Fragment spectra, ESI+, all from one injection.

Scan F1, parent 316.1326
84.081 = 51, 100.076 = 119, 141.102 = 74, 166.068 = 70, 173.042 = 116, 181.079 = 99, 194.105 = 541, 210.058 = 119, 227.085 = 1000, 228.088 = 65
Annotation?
Tentative formulas, best first: C13H22N3O4S+, score 0.51. Top candidate: [M+H]+ of C13H21N3O4S. Under C13H22N3O4S+: peaks explained: 227.085 C10H15N2O2S+, 210.058 C10H12NO2S+, 181.079 C9H13N2S+, 173.042 C11H9S+, 166.068 C9H12NS+, 141.102 C7H13N2O+, 100.076 C5H10NO+, 84.081 C5H10N+. Collision energy 30.

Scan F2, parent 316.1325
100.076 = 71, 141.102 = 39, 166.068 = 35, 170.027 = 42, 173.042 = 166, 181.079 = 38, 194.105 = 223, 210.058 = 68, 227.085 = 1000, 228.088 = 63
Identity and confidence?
Low-mass fragments fit 100.076 C5H10NO+. Tentative formulas, best first: C13H22N3O4S+, score 0.17. Collision energy 25.

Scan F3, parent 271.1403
56.050 = 64 (C3H6N+), 56.965 = 347, 68.050 = 97 (C4H6N+), 70.065 = 1000 (C4H8N+), 71.049 = 157 (C4H7O+), 72.937 = 64, 74.024 = 78 (C2H4NO2+ (C9H15N3O2 lost)), 90.948 = 117, 116.966 = 79, 190.934 = 67
What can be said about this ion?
Tentative composition C11H19N4O4+. Collision energy 80.

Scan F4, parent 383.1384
114.036 = 40, 160.042 = 1000, 162.054 = 150 (C7H6N4O+•), 175.007 = 49, 179.081 = 138, 190.049 = 53, 207.075 = 109, 207.112 = 35, 217.060 = 40, 349.085 = 94
Which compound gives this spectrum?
Tentatively Amoxicillin, CC1(C)SC2C(NC(=O)C(N)c3ccc(O)cc3)C(=O)N2C1C(=O)O or a related isomer (C16H19N3O5S, [M+NH4]+). Collision energy 30.
Chance of each structure for C16H19N3O5S [M+NH4]+: Amoxicillin, CC1(C)SC2C(NC(=O)C(N)c3ccc(O)cc3)C(=O)N2C1C(=O)O (0.62); amoxicillin diketopiperazine, CC1(C)SC(C2NC(=O)C(c3ccc(O)cc3)NC2=O)NC1C(=O)O (0.05); not listed (0.33)

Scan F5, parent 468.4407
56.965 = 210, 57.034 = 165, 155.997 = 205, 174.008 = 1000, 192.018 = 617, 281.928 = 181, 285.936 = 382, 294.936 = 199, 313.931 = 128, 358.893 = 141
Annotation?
Low-mass fragments fit 57.034 C3H5O+. Collision energy 40.

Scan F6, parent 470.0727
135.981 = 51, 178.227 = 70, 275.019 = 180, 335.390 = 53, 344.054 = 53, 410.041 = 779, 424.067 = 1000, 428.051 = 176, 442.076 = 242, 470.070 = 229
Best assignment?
Losses from the precursor: CH2O2 to 424.067. Collision energy 10.

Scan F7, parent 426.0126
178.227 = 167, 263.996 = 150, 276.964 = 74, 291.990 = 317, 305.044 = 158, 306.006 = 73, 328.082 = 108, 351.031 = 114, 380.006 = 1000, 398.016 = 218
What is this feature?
Reads as iron adduct ion (FeC15H16NO10+). Collision energy 15.

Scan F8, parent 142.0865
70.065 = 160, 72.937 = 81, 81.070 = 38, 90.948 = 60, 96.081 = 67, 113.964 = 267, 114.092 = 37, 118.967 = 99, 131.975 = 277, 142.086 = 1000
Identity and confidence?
Tentative composition C7H12NO2+. Collision energy 20.

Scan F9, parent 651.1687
69.984 = 36, 102.912 = 37, 150.055 = 419 (C8H8NO2+), 158.168 = 40, 207.064 = 39, 326.087 = 1000 (C14H16NO8+), 379.117 = 31, 527.984 = 37, 587.324 = 36, 621.403 = 37
Best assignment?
Tentative composition C28H31N2O16+. A better scan would help confirm this. Collision energy 25.

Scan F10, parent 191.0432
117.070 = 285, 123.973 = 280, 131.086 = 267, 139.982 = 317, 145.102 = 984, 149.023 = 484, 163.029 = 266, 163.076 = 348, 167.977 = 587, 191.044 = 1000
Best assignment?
Unknown. Collision energy 20.

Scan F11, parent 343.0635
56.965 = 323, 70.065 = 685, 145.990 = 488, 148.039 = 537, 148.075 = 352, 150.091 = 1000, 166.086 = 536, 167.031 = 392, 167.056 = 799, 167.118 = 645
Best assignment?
Losses from the precursor: C6H8O6 to 167.031. Low-mass fragments fit 70.065 C4H8N+. Often a marker: 70.065 (proline immonium); isomers are possible. Collision energy 50.

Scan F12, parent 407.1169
80.000 = 33, 93.074 = 31, 231.084 = 1000 (C8H16NaO6+ (C6H8O6 lost)), 242.992 = 73, 374.806 = 33, 389.015 = 107, 407.117 = 983 (C14H24NaO12+ (precursor))
What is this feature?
C14H24NaO12+; most likely C14H24O12 as [M+Na]+. No structure assigned. A better scan would help confirm this. Collision energy 20.
Chance of each structure for C14H24O12 [M+Na]+: CCOC1OC(CO)C(O)C(O)C1OC1OC(C(=O)O)C(O)C(O)C1O (in silico) (0.08); CCOC1OC(CO)C(O)C(OC2OC(C(=O)O)C(O)C(O)C2O)C1O (in silico) (0.04); not listed (0.88)

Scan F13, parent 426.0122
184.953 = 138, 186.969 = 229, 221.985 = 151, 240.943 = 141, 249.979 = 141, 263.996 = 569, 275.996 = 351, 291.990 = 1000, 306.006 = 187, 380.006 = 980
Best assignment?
Reads as iron adduct ion (FeC15H16NO10+). Collision energy 20.

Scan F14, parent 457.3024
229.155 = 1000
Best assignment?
The ion at 229.155 would be the monomer if this is a proton-bound dimer. Tentative formulas, best first: C22H41N4O6+, score 0.09. Collision energy 20.

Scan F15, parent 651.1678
150.055 = 76 (C8H8NO2+), 326.088 = 1000 (C14H16NO8+), 343.063 = 38
Best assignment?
Tentative composition C28H31N2O16+. A better scan would help confirm this. Collision energy 20.

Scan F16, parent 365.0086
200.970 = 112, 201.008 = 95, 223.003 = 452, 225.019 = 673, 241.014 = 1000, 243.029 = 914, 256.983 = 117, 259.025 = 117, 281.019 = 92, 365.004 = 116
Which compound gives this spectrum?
Reads as metal adduct ion. Collision energy 25.

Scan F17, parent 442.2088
58.065 = 641 (C3H8N+), 70.065 = 91 (C4H8N+), 86.060 = 66 (C4H8NO+), 117.085 = 66, 129.103 = 38, 189.087 = 201, 230.045 = 74 (C12H8NO4+), 248.056 = 55, 266.176 = 463 (C15H24NO3+ (C6H8O6 lost)), 442.208 = 1000 (C21H32NO9+ (precursor))
What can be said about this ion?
Tentative composition C21H32NO9+. A better scan would help confirm this. Collision energy 25.
Chance of each structure for C21H31NO9 [M+H]+: CN(C)CC1CC(OC2OC(C(=O)O)C(O)C(O)C2O)CCC1(O)c1cccc(O)c1 (0.06); CN(C)CC1CC(O)CCC1(OC1OC(C(=O)O)C(O)C(O)C1O)c1cccc(O)c1 (0.05); not listed (0.89)

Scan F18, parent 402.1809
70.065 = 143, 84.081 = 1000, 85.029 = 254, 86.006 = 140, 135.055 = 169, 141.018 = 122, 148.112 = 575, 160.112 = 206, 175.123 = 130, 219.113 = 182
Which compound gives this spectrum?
Low-mass fragments fit 160.112 C11H14N+, 148.112 C10H14N+, 135.055 C7H7N2O+, 85.029 C4H5O2+, 84.081 C5H10N+, 70.065 C4H8N+. Often a marker: 84.081 (lysine or pipecolate immonium); isomers are possible. Tentative formulas, best first: C16H28N5O5S+, score 0.14. Collision energy 60.

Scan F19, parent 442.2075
58.065 = 1000 (C3H8N+), 117.085 = 88, 195.990 = 32, 223.986 = 41, 224.023 = 33
Identity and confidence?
Tentative composition C21H32NO9+. A better scan would help confirm this. Collision energy 60.
Chance of each structure for C21H31NO9 [M+H]+: CN(C)CC1CC(OC2OC(C(=O)O)C(O)C(O)C2O)CCC1(O)c1cccc(O)c1 (0.07); CN(C)CC1CC(O)CCC1(OC1OC(C(=O)O)C(O)C(O)C1O)c1cccc(O)c1 (0.06); not listed (0.87)

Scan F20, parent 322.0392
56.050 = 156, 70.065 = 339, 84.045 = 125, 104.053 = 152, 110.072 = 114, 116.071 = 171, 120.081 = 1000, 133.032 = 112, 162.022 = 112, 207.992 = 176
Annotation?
Low-mass fragments fit 120.081 C8H10N+, 116.071 C5H10NO2+, 110.072 C5H8N3+, 84.045 C4H6NO+, 70.065 C4H8N+, 56.050 C3H6N+. Often a marker: 120.081 (phenylalanine immonium), 70.065 (proline immonium); isomers are possible. Collision energy 50.

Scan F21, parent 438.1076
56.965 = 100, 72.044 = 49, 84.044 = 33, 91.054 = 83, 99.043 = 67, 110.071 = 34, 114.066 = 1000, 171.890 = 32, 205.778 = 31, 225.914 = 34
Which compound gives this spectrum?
Low-mass fragments fit 114.066 C4H8N3O+, 91.054 C7H7+. Tentative formulas, best first: C20H25ClN3O2S2+, score 0.29. Collision energy 80.

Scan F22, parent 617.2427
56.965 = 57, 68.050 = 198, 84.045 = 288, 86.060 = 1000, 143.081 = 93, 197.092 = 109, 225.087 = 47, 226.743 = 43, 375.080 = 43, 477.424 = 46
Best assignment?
Low-mass fragments fit 143.081 C6H11N2O2+, 86.060 C4H8NO+, 84.045 C4H6NO+, 68.050 C4H6N+. Often a marker: 84.045 (glutamate or glutamine fragment); isomers are possible. Collision energy 80.

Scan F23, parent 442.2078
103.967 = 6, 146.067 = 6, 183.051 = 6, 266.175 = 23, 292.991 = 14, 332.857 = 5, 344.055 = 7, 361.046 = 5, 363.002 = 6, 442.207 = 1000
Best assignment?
Tentative composition C21H32NO9+. A better scan would help confirm this. Collision energy 10.

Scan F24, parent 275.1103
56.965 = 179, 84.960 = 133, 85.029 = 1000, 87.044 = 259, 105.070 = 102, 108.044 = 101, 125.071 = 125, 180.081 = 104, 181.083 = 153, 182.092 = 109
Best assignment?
Low-mass fragments fit 125.071 C6H9N2O+, 108.044 C6H6NO+, 105.070 C8H9+, 87.044 C4H7O2+, 85.029 C4H5O2+. Tentative formulas, best first: C8H15N6O5+, score 0.31. Collision energy 50.

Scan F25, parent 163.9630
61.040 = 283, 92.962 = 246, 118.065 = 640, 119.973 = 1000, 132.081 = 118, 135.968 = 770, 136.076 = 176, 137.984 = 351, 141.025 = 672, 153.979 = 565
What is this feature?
Losses from the precursor: CO to 135.968, CO2 to 119.973. Collision energy 25.

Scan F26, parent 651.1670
150.055 = 1000 (C8H8NO2+), 178.225 = 72, 326.087 = 148 (C14H16NO8+)
What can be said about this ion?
Tentative composition C28H31N2O16+. A better scan would help confirm this. Collision energy 40.

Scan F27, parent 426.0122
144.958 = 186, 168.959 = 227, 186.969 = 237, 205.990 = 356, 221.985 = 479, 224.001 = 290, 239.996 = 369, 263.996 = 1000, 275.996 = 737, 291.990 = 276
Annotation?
Reads as iron adduct ion (FeC15H16NO10+). Collision energy 40.

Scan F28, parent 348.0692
70.029 = 163 (C3H4NO+), 72.081 = 377 (C4H10N+), 84.081 = 1000 (C5H10N+), 88.039 = 576 (C3H6NO2+), 114.066 = 115, 118.086 = 105, 129.102 = 181, 130.050 = 103 (C5H8NO3+), 173.071 = 122, 185.056 = 267
Which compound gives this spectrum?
C14H15NNaO8+; most likely C14H15NO8 as [M+Na]+. No structure assigned. A better scan would help confirm this. Collision energy 40.

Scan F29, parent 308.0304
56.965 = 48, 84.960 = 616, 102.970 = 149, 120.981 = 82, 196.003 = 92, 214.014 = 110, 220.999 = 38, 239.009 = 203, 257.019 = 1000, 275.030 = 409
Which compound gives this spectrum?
Reads as calcium adduct ion (CaC9H13N2O6Na+). Collision energy 40.

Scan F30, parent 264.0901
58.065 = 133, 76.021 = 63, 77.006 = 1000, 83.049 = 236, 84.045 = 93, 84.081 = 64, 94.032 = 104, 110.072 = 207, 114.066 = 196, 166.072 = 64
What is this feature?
Tentative formulas, best first: C10H18NO5S+, score 0.51. Top candidate: [M+H]+ of C10H17NO5S. Under C10H18NO5S+: main product ions: 166.072 C5H12NO5+, 94.032 C2H8NOS+, 84.081 C5H10N+, 84.045 C4H6NO+, 83.049 C5H7O+, 77.006 C2H5OS+, 76.021 C2H6NS+, 58.065 C3H8N+. Collision energy 40.

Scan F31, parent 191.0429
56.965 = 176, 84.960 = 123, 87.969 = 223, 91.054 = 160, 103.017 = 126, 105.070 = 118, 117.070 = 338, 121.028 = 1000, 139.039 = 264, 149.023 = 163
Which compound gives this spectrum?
Not annotated. Collision energy 40.

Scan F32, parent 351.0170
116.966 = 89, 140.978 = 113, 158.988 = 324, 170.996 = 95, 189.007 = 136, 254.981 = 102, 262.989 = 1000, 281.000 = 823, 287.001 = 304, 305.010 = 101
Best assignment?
Losses from the precursor: CH2O2 to 305.010, CH2O2 + H2O to 287.001. Collision energy 50.

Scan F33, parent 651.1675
150.055 = 708 (C8H8NO2+), 326.087 = 1000 (C14H16NO8+)
Annotation?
Tentative composition C28H31N2O16+. Likely class: Organooxygen compounds. Collision energy 30.

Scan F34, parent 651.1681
150.055 = 1000 (C8H8NO2+)
Best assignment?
Tentative composition C28H31N2O16+. A better scan would help confirm this. Collision energy 50.

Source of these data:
Source given for the study: Homo sapiens
Title: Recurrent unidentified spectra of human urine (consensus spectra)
